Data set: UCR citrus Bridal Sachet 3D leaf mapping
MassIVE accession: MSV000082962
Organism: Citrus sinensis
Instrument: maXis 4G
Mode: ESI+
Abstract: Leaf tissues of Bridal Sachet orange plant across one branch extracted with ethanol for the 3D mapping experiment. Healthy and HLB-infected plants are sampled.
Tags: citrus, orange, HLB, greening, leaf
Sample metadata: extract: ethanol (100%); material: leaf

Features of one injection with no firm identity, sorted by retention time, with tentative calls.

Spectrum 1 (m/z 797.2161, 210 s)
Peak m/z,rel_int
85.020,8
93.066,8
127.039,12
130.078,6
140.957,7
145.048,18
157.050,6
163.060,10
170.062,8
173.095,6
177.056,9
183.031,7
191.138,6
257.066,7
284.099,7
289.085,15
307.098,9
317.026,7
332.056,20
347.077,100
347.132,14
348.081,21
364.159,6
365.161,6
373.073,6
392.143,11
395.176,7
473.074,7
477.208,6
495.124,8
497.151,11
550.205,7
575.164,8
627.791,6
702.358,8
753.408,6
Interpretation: Ion formula probably C35H41O21+. A better scan would help confirm this. Estimated probability 0.80.

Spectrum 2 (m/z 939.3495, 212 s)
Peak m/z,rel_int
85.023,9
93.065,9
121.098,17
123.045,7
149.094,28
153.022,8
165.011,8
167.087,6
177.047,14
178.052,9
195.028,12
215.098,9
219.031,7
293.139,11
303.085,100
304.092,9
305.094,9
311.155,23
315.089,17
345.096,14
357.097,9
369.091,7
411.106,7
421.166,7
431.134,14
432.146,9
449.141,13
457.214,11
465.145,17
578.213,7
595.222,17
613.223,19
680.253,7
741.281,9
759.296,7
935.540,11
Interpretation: C44H59O22+; most likely C44H58O22 as [M+H]+. No structure assigned. A better scan would help confirm this. Estimated probability 0.74.

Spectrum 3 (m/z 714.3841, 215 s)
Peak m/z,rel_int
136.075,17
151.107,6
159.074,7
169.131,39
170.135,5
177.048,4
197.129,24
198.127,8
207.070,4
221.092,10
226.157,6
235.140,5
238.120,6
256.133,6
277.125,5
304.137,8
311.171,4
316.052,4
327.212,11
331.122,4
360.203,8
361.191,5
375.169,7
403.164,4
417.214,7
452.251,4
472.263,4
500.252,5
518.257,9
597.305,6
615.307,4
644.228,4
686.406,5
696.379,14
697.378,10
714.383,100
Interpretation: C35H52N7O9+; most likely C35H51N7O9 as [M+H]+. No structure assigned. A better scan would help confirm this. Estimated probability 0.92.
Ranked candidates for C35H51N7O9 [M+H]+: CC(C)C1NC(=O)C2CCCN2C(=O)C(C(C)C)NC(=O)C2CCCN2C(=O)C(C(C)O)NC(=O)CNC(=O)C(Cc2ccc(O)cc2)NC1=O (in silico) (19%); none of these (81%)

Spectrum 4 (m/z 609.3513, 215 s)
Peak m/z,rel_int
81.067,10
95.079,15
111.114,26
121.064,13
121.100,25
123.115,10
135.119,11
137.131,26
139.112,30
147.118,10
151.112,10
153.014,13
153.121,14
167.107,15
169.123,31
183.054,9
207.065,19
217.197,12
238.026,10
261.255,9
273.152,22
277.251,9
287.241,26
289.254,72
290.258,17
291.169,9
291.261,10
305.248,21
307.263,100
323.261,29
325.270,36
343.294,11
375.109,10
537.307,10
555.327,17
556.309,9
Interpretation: Small ions: 139.112 C9H15O+.

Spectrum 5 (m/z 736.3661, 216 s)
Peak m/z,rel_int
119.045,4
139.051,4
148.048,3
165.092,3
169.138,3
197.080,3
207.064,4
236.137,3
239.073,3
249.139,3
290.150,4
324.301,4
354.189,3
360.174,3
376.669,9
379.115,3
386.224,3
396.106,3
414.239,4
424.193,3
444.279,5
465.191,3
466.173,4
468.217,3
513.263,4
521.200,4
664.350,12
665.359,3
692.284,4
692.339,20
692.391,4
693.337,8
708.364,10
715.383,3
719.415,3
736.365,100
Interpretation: Precursor loses CO to 708.364. C35H51N7NaO9+; most likely C35H51N7O9 as [M+Na]+. No structure assigned. Class: Carboxylic acids and derivatives. Another ion of the same compound would help confirm this. Estimated probability 0.92.

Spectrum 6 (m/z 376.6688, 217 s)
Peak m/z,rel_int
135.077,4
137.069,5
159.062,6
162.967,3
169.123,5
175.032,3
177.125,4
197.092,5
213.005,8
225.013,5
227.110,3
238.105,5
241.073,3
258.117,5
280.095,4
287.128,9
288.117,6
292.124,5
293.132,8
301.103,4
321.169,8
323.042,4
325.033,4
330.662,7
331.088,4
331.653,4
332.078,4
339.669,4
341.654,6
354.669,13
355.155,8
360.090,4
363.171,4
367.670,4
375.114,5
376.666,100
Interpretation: Precursor loses CH2O2 to 330.662. Small ions: 169.123 C10H17O2+.

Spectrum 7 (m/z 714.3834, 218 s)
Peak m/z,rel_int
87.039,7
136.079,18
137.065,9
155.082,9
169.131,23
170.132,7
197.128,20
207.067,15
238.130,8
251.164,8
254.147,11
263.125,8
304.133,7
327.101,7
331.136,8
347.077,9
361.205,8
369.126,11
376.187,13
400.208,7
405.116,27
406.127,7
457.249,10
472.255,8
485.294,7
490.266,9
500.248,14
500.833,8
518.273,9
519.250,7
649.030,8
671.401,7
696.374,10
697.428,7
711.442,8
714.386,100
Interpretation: Precursor loses H2O to 696.374. C35H52N7O9+; most likely C35H51N7O9 as [M+H]+. No structure assigned. Class: Carboxylic acids and derivatives. A better scan would help confirm this. Estimated probability 0.92.
Ranked candidates for C35H51N7O9 [M+H]+: CC(C)C1NC(=O)C2CCCN2C(=O)C(C(C)C)NC(=O)C2CCCN2C(=O)C(C(C)O)NC(=O)CNC(=O)C(Cc2ccc(O)cc2)NC1=O (in silico) (19%); none of these (81%)

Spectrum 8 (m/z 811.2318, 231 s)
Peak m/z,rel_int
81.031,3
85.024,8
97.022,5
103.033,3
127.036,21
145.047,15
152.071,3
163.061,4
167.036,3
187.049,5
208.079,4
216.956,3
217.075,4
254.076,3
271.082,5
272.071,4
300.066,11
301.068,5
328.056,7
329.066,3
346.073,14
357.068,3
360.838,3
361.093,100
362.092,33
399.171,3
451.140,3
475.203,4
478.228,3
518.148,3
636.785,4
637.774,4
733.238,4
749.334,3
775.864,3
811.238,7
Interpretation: Ion formula probably C36H43O21+. Estimated probability 0.80.

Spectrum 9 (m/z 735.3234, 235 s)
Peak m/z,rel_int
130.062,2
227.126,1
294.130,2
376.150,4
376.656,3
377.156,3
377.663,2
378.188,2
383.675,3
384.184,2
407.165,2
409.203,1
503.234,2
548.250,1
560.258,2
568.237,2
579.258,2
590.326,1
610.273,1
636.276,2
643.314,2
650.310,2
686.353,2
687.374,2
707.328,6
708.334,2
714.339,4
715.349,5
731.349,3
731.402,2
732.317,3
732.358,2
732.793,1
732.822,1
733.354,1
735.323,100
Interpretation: Precursor loses CO to 707.328. [M+Na]+ of C37H44N8O7; a weak lead is Citrusin II, CC1NC(=O)C2CCCN2C(=O)CNC(=O)CNC(=O)C(Cc2c[nH]c3ccccc23)NC(=O)C(Cc2ccccc2)NC(=O)C2CCCN2C1=O or something close to it. A better scan would help confirm this. Estimated probability 0.51.

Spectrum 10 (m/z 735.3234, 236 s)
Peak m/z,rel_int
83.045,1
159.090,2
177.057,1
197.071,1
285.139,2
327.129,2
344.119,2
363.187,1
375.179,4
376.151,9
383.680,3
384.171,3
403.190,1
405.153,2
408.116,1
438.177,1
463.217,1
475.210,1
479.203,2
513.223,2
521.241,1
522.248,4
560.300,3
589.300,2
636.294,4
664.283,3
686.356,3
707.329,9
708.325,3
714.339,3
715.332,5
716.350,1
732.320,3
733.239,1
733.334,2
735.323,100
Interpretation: Precursor loses CO to 707.329. [M+Na]+ of C37H44N8O7; a weak lead is Citrusin II, CC1NC(=O)C2CCCN2C(=O)CNC(=O)CNC(=O)C(Cc2c[nH]c3ccccc23)NC(=O)C(Cc2ccccc2)NC(=O)C2CCCN2C1=O or something close to it. A better scan would help confirm this. Estimated probability 0.51.

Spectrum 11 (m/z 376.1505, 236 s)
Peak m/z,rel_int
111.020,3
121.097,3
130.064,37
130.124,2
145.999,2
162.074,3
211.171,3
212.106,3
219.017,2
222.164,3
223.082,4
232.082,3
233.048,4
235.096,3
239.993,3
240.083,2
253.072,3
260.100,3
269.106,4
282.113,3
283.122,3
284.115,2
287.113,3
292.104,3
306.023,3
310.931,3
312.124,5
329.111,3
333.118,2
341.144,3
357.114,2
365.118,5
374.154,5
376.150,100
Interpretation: Formula candidates: C18H22N3O6+ (77% of fragment height).

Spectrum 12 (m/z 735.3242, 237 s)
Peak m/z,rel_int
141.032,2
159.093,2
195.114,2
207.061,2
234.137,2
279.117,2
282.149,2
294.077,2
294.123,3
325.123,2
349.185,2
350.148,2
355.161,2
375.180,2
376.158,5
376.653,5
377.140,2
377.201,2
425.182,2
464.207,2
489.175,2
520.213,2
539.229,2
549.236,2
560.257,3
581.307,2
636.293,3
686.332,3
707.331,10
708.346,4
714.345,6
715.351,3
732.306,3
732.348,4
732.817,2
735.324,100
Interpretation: Precursor loses CO to 707.331. [M+Na]+ of C37H44N8O7; a weak lead is Citrusin II, CC1NC(=O)C2CCCN2C(=O)CNC(=O)CNC(=O)C(Cc2c[nH]c3ccccc23)NC(=O)C(Cc2ccccc2)NC(=O)C2CCCN2C1=O or something close to it. A better scan would help confirm this. Estimated probability 0.51.

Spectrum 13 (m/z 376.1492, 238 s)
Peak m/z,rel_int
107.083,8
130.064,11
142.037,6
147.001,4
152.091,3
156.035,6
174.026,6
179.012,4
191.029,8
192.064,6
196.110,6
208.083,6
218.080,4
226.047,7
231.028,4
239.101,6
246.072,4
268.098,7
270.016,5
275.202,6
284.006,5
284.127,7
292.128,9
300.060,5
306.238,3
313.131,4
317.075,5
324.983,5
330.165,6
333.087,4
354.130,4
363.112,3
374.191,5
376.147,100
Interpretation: Precursor loses C3H9N to 317.075. Formula candidates: C18H22N3O6+ (77% of fragment height).

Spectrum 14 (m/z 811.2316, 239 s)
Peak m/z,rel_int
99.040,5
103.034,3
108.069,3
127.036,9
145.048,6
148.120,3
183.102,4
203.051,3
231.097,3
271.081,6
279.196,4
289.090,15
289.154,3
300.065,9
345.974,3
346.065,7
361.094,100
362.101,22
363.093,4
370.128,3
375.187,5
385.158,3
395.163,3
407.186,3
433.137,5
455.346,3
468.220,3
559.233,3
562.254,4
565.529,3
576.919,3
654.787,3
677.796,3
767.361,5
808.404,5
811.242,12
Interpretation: Ion formula probably C36H43O21+. A better scan would help confirm this. Estimated probability 0.79.

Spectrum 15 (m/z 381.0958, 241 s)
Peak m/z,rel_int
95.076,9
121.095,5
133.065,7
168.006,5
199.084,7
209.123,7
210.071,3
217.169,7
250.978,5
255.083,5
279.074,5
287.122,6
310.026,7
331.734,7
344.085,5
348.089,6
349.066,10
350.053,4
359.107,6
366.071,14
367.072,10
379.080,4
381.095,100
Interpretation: Ion formula probably C19H18NaO7+. A better scan would help confirm this.
